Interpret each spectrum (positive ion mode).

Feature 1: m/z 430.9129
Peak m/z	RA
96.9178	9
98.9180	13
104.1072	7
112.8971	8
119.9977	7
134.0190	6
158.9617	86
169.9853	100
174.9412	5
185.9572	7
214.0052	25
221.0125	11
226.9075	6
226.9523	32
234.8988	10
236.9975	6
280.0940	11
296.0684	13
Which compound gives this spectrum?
Probably not a sample metabolite as such: salt cluster ion, C6O6F9Na4+. A better scan would help confirm this. Retention 0.2 min.

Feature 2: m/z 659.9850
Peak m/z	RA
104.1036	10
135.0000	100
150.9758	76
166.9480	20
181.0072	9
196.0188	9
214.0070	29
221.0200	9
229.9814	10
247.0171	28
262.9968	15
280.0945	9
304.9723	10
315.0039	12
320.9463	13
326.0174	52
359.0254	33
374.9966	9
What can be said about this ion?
Reads as inorganic or metal-containing ion. A better scan would help confirm this. Retention 0.3 min.

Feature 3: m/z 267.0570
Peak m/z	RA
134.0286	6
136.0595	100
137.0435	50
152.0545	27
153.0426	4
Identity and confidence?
Formula: undetermined. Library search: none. Retention 0.4 min.

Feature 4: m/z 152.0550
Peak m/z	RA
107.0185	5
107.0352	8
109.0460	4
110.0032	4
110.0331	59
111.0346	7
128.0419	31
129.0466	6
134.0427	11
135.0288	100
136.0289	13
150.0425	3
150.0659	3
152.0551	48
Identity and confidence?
Mass differences fit NH3 to 135.0288. The ion is C5H6N5O+. A better scan would help confirm this. Retention 0.4 min.

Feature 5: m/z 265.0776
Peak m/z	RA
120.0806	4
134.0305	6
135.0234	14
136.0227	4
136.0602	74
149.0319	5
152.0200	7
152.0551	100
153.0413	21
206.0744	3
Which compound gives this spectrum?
Ion formula probably C10H14N2NaO5+. This ion alone may not settle the call. Retention 0.5 min.

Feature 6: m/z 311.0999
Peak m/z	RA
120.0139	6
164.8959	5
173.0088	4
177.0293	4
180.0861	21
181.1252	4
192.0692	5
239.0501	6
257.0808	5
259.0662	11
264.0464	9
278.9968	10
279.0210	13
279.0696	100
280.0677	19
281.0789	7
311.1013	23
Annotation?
[M+H]+ of C15H13F3N2O2; best candidate, uncertain: COC(=O)c1cccnc1Nc1cccc(C(F)(F)F)c1C. A better scan would help confirm this. Retention 0.7 min.
Structure candidates for C15H13F3N2O2 [M+H]+, most likely first: COC(=O)c1cccnc1Nc1cccc(C(F)(F)F)c1C, p=64%; not listed, p=36%

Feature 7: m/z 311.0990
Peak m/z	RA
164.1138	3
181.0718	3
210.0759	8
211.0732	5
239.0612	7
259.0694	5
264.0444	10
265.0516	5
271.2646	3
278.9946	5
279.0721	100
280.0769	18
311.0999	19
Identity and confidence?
Mass differences fit CH4O to 279.0721. Peaks explained: 279.0721 C14H10F3N2O+, 239.0612 C11H9F2N2O2+. [M+H]+ of C15H13F3N2O2; a weak lead is COC(=O)c1cccnc1Nc1cccc(C(F)(F)F)c1C or something close to it. Retention 1.3 min.
Structure candidates for C15H13F3N2O2 [M+H]+, most likely first: COC(=O)c1cccnc1Nc1cccc(C(F)(F)F)c1C, p=40%; not listed, p=60%

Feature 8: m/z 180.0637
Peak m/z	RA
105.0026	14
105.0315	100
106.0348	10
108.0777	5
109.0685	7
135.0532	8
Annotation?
Mass differences fit C2H5NO2 to 105.0315. Ion formula probably C9H10NO3+. Likely class: Benzene and substituted derivatives. A better scan would help confirm this. Retention 1.4 min.

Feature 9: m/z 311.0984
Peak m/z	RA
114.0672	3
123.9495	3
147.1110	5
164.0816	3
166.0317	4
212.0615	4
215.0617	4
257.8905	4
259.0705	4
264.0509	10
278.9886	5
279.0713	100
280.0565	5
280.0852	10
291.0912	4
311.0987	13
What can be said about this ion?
Mass differences fit CH4O to 279.0713. Fragment formulas: 280.0565 C14H9F3NO2+, 279.0713 C14H10F3N2O+. [M+H]+ of C15H13F3N2O2; a weak lead is COC(=O)c1cccnc1Nc1cccc(C(F)(F)F)c1C or something close to it. Retention 1.8 min.
Structure candidates for C15H13F3N2O2 [M+H]+, most likely first: COC(=O)c1cccnc1Nc1cccc(C(F)(F)F)c1C, p=38%; not listed, p=62%

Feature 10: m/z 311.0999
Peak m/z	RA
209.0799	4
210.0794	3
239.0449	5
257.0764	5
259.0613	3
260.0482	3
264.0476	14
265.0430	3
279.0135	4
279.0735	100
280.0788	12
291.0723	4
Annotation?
Mass differences fit CH4O to 279.0735. Assigned ions: 279.0735 C14H10F3N2O+, 257.0764 C13H12F3O2+. [M+H]+ of C15H13F3N2O2; a weak lead is COC(=O)c1cccnc1Nc1cccc(C(F)(F)F)c1C or something close to it. Retention 2.3 min.
Structure candidates for C15H13F3N2O2 [M+H]+, most likely first: COC(=O)c1cccnc1Nc1cccc(C(F)(F)F)c1C, p=40%; not listed, p=60%

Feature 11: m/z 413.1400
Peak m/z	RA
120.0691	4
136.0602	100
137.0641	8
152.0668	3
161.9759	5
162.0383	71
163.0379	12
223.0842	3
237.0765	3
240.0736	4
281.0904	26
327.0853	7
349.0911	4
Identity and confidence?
[M+H]+ of C15H20N6O8, probably N6-Threonylcarbamoyladenosine, CC(O)C(NC(=O)Nc1ncnc2c1ncn2C1OC(CO)C(O)C1O)C(=O)O. Likely class: Purine nucleosides. A better scan would help confirm this. Retention 2.3 min.
Structure candidates for C15H20N6O8 [M+H]+, most likely first: N6-Threonylcarbamoyladenosine, CC(O)C(NC(=O)Nc1ncnc2c1ncn2C1OC(CO)C(O)C1O)C(=O)O, p=77%; not listed, p=23%

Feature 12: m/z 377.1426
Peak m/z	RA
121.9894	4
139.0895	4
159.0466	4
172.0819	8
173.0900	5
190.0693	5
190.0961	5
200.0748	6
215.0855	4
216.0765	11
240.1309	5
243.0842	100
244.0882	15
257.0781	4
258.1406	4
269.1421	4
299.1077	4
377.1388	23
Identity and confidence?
[M+H]+ of C17H20N4O6; best candidate, uncertain: Riboflavin, Cc1cc2nc3c(=O)[nH]c(=O)nc-3n(CC(O)C(O)C(O)CO)c2cc1C. Likely class: Pteridines and derivatives. A better scan would help confirm this. Retention 2.7 min.
Structure candidates for C17H20N4O6 [M+H]+, most likely first: Riboflavin, Cc1cc2nc3c(=O)[nH]c(=O)nc-3n(CC(O)C(O)C(O)CO)c2cc1C, p=54%; Cc1ccc2c(nc3c(=O)[nH]c(=O)nc-3n2CC(O)C(O)C(O)CO)c1C, p=7%; not listed, p=39%

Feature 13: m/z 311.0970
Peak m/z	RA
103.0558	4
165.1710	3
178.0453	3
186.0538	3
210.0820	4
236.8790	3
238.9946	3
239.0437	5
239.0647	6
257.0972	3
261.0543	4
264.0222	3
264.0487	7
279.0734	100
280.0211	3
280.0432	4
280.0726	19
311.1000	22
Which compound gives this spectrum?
Fragments: 279.0734 C14H10F3N2O+, 239.0647 C13H10F3O+, 239.0437 C11H6F3N2O+. [M+H]+ of C15H13F3N2O2; a weak lead is COC(=O)c1cccnc1Nc1cccc(C(F)(F)F)c1C or something close to it. Retention 2.9 min.
Structure candidates for C15H13F3N2O2 [M+H]+, most likely first: COC(=O)c1cccnc1Nc1cccc(C(F)(F)F)c1C, p=39%; not listed, p=61%

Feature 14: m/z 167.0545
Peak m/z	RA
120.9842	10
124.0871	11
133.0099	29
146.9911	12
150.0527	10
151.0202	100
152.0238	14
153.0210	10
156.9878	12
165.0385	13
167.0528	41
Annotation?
Ion formula probably C5H11O6+. A better scan would help confirm this. Much of the strong signal is not assigned to this ion. Retention 3.2 min.

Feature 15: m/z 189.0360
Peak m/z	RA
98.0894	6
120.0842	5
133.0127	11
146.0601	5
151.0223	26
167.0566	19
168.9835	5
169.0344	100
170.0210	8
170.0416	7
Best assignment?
Ion formula probably C5H10NaO6+. This ion alone may not settle the call. Much of the strong signal is not assigned to this ion. Retention 3.2 min.

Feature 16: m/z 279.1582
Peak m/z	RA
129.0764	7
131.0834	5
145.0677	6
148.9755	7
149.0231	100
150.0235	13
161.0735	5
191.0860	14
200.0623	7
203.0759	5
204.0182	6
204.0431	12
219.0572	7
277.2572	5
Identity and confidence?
Main product ions: 191.0860 C15H11+, 149.0231 C8H5O3+. Likely formula C16H22O4 ([M+H]+, ion C16H23O4+). Likely class: Benzene and substituted derivatives. Retention 3.4 min.
Structure candidates for C16H22O4 [M+H]+, most likely first: Dibutyl phthalate, CCCCOC(=O)c1ccccc1C(=O)OCCCC, p=14%; Diisobutyl phthalate, CC(C)COC(=O)c1ccccc1C(=O)OCC(C)C, p=5%; Octyl hydrogen phthalate, CCCCCCCCOC(=O)c1ccccc1C(=O)O, p=3%; not listed, p=78%

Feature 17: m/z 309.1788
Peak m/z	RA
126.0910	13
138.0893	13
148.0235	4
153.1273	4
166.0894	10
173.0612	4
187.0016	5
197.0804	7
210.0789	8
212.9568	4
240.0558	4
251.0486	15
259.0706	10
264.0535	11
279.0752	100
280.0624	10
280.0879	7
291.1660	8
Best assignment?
Ion formula probably C16H25N2O4+. A better scan would help confirm this. Much of the strong signal is not assigned to this ion. Retention 3.5 min.

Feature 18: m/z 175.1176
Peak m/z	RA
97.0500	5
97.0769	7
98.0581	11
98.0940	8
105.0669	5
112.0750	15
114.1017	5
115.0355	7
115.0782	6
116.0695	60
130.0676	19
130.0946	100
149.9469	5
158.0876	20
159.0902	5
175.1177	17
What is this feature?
Mass differences fit CH3NO to 130.0946. Assigned ions: 116.0695 C5H10NO2+, 97.0769 C5H9N2+. The ion is C6H15N4O2+. Retention 3.5 min.

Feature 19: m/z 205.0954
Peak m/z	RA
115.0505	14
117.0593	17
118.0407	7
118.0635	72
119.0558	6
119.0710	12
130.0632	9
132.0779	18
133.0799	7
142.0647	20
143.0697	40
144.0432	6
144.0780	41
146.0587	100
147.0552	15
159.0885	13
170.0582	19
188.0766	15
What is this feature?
Mass differences fit H2O + NH3 to 170.0582, CH2O2 to 159.0885. Main product ions: 170.0582 C11H8NO+, 146.0587 C9H8NO+, 142.0647 C10H8N+, 118.0635 C8H8N+. [M+H]+ of C11H12N2O2; best candidate, uncertain: Tryptophan, NC(Cc1c[nH]c2ccccc12)C(=O)O. Likely class: Indoles and derivatives. Retention 3.5 min.
Structure candidates for C11H12N2O2 [M+H]+, most likely first: Tryptophan, NC(Cc1c[nH]c2ccccc12)C(=O)O, p=69%; not listed, p=31%

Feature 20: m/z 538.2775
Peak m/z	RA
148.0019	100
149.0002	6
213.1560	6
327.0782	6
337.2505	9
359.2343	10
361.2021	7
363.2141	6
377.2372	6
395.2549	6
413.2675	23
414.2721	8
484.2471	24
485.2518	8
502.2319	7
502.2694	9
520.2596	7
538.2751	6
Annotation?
Mass differences fit 3 H2O to 484.2471. [M+Na]+ of C26H45NO7S; probably Taurocholic acid, CC(CCC(=O)NCCS(=O)(=O)O)C1CCC2C3C(O)CC4CC(O)CCC4(C)C3CC(O)C12C or a near isomer. Likely class: Steroids and steroid derivatives. Retention 3.6 min.
Structure candidates for C26H45NO7S [M+Na]+, most likely first: Taurocholic acid, CC(CCC(=O)NCCS(=O)(=O)O)C1CCC2C3C(O)CC4CC(O)CCC4(C)C3CC(O)C12C, p=20%; taurohyocholic acid, CC(CCC(=O)NCCS(=O)(=O)O)C1CCC2C3C(O)C(O)C4CC(O)CCC4(C)C3CCC12C, p=12%; CC(CCC(=O)NCCS(=O)(=O)O)C1CCC2C3(O)CCC4CC(O)CCC4(C)C3CC(O)C12C, p=8%; CC(CCC(=O)NCCS(=O)(=O)O)C1CCC2C3CC(O)C4CC(O)CCC4(C)C3CC(O)C12C, p=8%; CC(CCC(=O)NCCS(=O)(=O)O)C1CCC2C3C(O)CC4CC(O)CCC4(C)C3C(O)CC12C, p=7%; not listed, p=45%

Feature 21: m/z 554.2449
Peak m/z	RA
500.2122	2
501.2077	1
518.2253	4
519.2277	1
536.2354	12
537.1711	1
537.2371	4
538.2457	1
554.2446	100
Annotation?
Mass differences fit H2O to 536.2354, 2 H2O to 518.2253, 3 H2O to 500.2122. Tentative formulas, best first: C23H40NO14+ (score 0.59, explains 93%). Top candidate: [M+H]+ of C23H39NO14. Under C23H40NO14+: peaks explained: 536.2354 C23H38NO13+, 518.2253 C23H36NO12+. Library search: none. Retention 3.8 min.

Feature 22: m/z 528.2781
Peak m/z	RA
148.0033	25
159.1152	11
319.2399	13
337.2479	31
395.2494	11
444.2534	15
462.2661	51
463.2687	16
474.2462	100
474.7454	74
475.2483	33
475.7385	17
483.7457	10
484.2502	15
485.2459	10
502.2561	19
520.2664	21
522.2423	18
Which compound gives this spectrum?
Mass differences fit 3 H2O to 474.2462. Ion formula probably C25H39N5NaO6+. This ion alone may not settle the call. Retention 3.9 min.

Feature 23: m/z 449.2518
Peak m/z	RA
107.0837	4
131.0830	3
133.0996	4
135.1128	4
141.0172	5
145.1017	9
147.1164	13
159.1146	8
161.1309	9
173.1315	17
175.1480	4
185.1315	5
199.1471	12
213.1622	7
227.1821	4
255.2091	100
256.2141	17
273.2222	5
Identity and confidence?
Fragments: 255.2091 C19H27+, 173.1315 C13H17+. [M+H-H2O]+ of C25H38O8; a weak lead is Androsterone glucuronide, CC12CCC3C(CCC4CC(OC5OC(C(=O)O)C(O)C(O)C5O)CCC43C)C1CCC2=O or something close to it. Likely class: Steroids and steroid derivatives. Retention 4.0 min.
Structure candidates for C25H38O8 [M+H-H2O]+, most likely first: Androsterone glucuronide, CC12CCC3C(CCC4CC(OC5OC(C(=O)O)C(O)C(O)C5O)CCC43C)C1CCC2=O, p=57%; CC12CCC3C(CCC4CC(OC(=O)C(O)C(O)C(O)C(O)C=O)CCC43C)C1CCC2=O, p=5%; 5alpha-dihydrotestosterone 17-O-(beta-glucuronate), CC12CCC(=O)CC1CCC1C2CCC2(C)C(OC3OC(C(=O)O)C(O)C(O)C3O)CCC12, p=5%; not listed, p=33%

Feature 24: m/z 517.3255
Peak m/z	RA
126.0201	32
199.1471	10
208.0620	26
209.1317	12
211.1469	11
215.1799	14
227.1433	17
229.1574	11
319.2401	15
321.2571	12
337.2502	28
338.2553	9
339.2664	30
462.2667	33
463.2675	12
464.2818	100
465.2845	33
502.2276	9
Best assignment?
Fragments: 464.2818 C26H42NO4S+, 229.1574 C16H21O+, 208.0620 C7H14NO4S+, 126.0201 C2H8NO3S+. [M+NH4]+ of C26H45NO6S; best candidate, uncertain: Taurodeoxycholic acid, CC(CCC(=O)NCCS(=O)(=O)O)C1CCC2C3CCC4CC(O)CCC4(C)C3CC(O)C12C. Likely class: Steroids and steroid derivatives. Retention 4.5 min.
Structure candidates for C26H45NO6S [M+NH4]+, most likely first: Taurodeoxycholic acid, CC(CCC(=O)NCCS(=O)(=O)O)C1CCC2C3CCC4CC(O)CCC4(C)C3CC(O)C12C, p=57%; CC(CCC(=O)NCCS(=O)(=O)O)C1CCC2C3C(O)CC4CCCCC4(C)C3CC(O)C12C, p=5%; CC(CCC(=O)NCCS(=O)(=O)O)C1CCC2C1C(C)CC1C2C(O)CC2CC(O)CCC21C, p=4%; not listed, p=34%

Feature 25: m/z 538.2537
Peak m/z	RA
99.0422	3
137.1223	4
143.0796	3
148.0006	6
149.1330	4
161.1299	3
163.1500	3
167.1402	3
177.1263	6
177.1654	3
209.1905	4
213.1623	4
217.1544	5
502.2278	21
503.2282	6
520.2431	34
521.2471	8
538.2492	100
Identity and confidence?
Mass differences fit H2O to 520.2431, 2 H2O to 502.2278. By mass alone: 149.1330 C11H17+. Tentative formulas, best first: C30H34F2N3O4+ (score 0.17, explains 88%); C27H35F3N3O5+ (score 0.11, explains 88%). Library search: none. Retention 4.5 min.

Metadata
Source given for the study: animalia
Acquired on: maXis
Preparation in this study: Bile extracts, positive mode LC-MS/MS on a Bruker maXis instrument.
Method: positive mode LC-MS/MS, maXis
Material: bile
Data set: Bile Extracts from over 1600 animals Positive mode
